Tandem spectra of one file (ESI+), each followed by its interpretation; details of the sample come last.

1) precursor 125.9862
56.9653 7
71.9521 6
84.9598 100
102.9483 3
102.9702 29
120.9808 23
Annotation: Likely calcium adduct ion: CaC3H4NO2+. (p = 0.65). It comes off at 9.8 min.

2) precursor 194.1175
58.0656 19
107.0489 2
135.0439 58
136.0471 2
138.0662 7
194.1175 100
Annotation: Tentatively (4-carboxyphenyl)methyl-trimethylazanium, C[N+](C)(C)Cc1ccc(C(=O)O)cc1 or a related isomer (C11H16NO2, [M]+). (p = 0.52). It comes off at 9.8 min.
Peaks: 58.0656 = C3H8N+; 135.0439 = C8H7O2+ (loss of C3H9N); 194.1175 = C11H16NO2+ (precursor)
Structure candidates for C11H16NO2 [M]+, most likely first: (4-carboxyphenyl)methyl-trimethylazanium, C[N+](C)(C)Cc1ccc(C(=O)O)cc1, p=0.35; (3-carboxyphenyl)methyl-trimethylazanium, C[N+](C)(C)Cc1cccc(C(=O)O)c1, p=0.06; other, p=0.59

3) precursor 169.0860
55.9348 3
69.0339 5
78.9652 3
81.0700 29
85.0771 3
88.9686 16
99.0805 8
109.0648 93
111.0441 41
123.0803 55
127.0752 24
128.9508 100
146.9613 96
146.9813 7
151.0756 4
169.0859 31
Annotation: The ion is C9H13O3+. (p = 0.99). It comes off at 9.9 min.
Peaks: 69.0339 = C4H5O+; 81.0700 = C6H9+ (loss of C3H4O3); 99.0805 = C6H11O+ (loss of C3H2O2); 109.0648 = C7H9O+ (loss of C2H4O2); 111.0441 = C6H7O2+ (loss of C3H6O); 123.0803 = C8H11O+ (loss of CH2O2); 127.0752 = C7H11O2+ (loss of C2H2O); 169.0859 = C9H13O3+ (precursor)
Structure candidates for C9H12O3 [M+H]+, most likely first: 3-methyl-2-(3-oxobutyl)-2H-furan-5-one, CC(=O)CCC1OC(=O)C=C1C, p=0.08; CC(=O)CCC1=C(C)COC1=O (in silico), p=0.04; 3,5-dimethyl-5-(2-oxopropyl)furan-2-one, CC(=O)CC1(C)C=C(C)C(=O)O1, p=0.03; other, p=0.85

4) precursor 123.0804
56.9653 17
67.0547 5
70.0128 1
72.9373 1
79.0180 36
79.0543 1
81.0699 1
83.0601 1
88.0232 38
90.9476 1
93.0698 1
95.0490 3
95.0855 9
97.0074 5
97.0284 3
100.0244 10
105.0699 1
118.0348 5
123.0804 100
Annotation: C8H11O+; most likely C8H10O as [M+H]+. No structure assigned. It comes off at 9.9 min.

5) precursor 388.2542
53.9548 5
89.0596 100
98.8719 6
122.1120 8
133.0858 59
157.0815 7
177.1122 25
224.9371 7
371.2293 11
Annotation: Likely Octaethylene glycol, OCCOCCOCCOCCOCCOCCOCCOCCO (C16H34O9, [M+NH4]+). Likely class: Organooxygen compounds. (p = 0.89). It comes off at 9.9 min.
Peaks: 89.0596 = C4H9O2+ from *CCOCCO; 133.0858 = C6H13O3+ from *CCOCCOCCO; 177.1122 = C8H17O4+ from *CCOCCOCCOCCO; 371.2293 = C16H35O9+ (loss of NH3)
Structure candidates for C16H34O9 [M+NH4]+, most likely first: Octaethylene glycol, OCCOCCOCCOCCOCCOCCOCCOCCO, p=0.89; other, p=0.11

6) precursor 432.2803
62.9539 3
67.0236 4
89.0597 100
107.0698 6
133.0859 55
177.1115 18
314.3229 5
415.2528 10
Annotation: [M+NH4]+ of C18H38O10; best candidate, uncertain: Nonaethylene glycol, OCCOCCOCCOCCOCCOCCOCCOCCOCCO. Likely class: Organooxygen compounds. (p = 0.65). It comes off at 9.9 min.
Peaks: 89.0597 = C4H9O2+; 107.0698 = C4H11O3+; 133.0859 = C6H13O3+; 177.1115 = C8H17O4+; 415.2528 = C18H39O10+ (loss of NH3)
Structure candidates for C18H38O10 [M+NH4]+, most likely first: Nonaethylene glycol, OCCOCCOCCOCCOCCOCCOCCOCCOCCO, p=0.65; other, p=0.35

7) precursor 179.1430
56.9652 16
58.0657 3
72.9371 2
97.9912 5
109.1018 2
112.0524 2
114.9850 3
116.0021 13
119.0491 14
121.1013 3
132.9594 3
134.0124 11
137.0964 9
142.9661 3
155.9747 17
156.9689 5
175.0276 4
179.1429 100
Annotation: Tentative composition C12H19O+. The call may need more than this one scan. It comes off at 10.0 min.

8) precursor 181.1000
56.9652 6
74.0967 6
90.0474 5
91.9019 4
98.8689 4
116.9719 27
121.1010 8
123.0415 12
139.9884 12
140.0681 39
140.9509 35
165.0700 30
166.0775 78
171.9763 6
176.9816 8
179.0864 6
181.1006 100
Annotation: No confident match or formula. It comes off at 10.0 min.

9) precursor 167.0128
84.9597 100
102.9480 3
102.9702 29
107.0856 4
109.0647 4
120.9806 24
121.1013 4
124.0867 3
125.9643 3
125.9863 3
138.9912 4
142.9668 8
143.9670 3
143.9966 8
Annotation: Reads as inorganic or metal-containing ion. (p = 0.80). It comes off at 10.1 min.

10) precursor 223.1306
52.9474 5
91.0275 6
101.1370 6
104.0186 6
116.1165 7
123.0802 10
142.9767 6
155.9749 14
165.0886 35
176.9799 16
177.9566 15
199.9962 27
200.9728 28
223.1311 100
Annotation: Tentative composition C11H20NaO3+. It comes off at 10.1 min.

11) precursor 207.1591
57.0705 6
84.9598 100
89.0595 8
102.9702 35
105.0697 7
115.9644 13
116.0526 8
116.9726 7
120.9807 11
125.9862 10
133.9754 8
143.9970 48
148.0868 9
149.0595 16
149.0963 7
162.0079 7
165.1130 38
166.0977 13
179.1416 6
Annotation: Tentative composition C10H23O4+. The call may need more than this one scan. Much of the strong signal is not assigned to this ion. It comes off at 10.1 min.

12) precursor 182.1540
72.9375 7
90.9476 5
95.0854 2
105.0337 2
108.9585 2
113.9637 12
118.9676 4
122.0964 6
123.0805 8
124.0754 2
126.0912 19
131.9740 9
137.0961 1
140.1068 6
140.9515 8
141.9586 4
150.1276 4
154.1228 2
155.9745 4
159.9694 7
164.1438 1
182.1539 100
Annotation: C11H20NO+; most likely C11H19NO as [M+H]+. No structure assigned. It comes off at 10.1 min.

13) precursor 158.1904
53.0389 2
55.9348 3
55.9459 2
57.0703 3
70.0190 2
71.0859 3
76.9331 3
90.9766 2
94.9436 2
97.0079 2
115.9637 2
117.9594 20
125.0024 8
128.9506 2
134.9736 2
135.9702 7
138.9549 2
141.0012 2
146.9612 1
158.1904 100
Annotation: Tentative composition C10H24N+. It comes off at 10.1 min.

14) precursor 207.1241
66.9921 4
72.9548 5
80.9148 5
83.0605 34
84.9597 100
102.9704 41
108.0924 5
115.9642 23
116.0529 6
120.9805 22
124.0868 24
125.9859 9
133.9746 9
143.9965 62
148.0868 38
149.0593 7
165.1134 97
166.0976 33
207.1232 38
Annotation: The ion is C10H15N4O+. A better scan would help confirm this. It comes off at 10.1 min.

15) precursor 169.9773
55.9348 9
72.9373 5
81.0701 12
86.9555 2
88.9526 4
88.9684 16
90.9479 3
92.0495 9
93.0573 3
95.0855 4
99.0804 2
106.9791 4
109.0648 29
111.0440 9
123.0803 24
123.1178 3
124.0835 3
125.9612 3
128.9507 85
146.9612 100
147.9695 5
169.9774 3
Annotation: Reads as inorganic or metal-containing ion. (p = 0.80). It comes off at 10.2 min.

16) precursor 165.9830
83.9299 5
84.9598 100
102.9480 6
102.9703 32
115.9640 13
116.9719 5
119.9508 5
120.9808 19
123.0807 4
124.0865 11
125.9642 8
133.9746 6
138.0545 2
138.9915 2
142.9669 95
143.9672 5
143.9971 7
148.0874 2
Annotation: Reads as inorganic or metal-containing ion. (p = 0.80). It comes off at 10.2 min.

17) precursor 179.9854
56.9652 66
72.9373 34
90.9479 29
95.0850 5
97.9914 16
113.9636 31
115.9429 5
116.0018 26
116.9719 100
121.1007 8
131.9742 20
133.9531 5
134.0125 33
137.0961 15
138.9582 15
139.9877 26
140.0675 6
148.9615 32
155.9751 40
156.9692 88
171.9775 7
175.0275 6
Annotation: Reads as inorganic or metal-containing ion. (p = 0.80). It comes off at 10.2 min.

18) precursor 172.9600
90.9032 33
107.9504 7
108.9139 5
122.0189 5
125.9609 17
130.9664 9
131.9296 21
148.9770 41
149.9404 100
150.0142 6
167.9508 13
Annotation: Reads as inorganic or metal-containing ion. (p = 0.80). It comes off at 10.2 min.

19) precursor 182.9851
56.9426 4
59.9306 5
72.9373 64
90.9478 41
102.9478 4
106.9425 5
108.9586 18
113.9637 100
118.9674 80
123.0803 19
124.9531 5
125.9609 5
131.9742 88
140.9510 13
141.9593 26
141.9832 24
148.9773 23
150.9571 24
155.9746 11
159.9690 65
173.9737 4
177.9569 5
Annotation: Reads as inorganic or metal-containing ion. (p = 0.80). It comes off at 10.2 min.

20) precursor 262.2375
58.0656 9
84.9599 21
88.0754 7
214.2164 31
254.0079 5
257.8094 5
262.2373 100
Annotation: Tentative composition C14H32NO3+. (p = 0.59). It comes off at 10.2 min.
Peaks: 58.0656 = C3H8N+; 88.0754 = C4H10NO+; 214.2164 = C13H28NO+ (loss of CH4O2); 262.2373 = C14H32NO3+ (precursor)

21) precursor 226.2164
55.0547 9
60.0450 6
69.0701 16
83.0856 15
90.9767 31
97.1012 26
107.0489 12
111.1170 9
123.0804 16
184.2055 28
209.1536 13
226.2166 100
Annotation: The ion is C14H28NO+. (p = 1.00). It comes off at 10.3 min.
Peaks: 55.0547 = C4H7+; 60.0450 = C2H6NO+; 69.0701 = C5H9+; 83.0856 = C6H11+; 97.1012 = C7H13+; 111.1170 = C8H15+; 123.0804 = C8H11O+; 184.2055 = C12H26N+ (loss of C2H2O); 226.2166 = C14H28NO+ (precursor)

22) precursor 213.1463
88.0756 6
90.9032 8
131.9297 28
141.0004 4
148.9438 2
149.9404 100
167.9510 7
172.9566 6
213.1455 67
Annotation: Reads as inorganic or metal-containing ion. (p = 0.80). It comes off at 10.3 min.

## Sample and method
Acquired on: Q Exactive
Study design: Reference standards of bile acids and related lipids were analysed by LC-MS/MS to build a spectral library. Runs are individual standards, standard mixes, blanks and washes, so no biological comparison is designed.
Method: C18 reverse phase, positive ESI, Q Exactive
Run type: blank
Data set: ONR Primary Bile acids
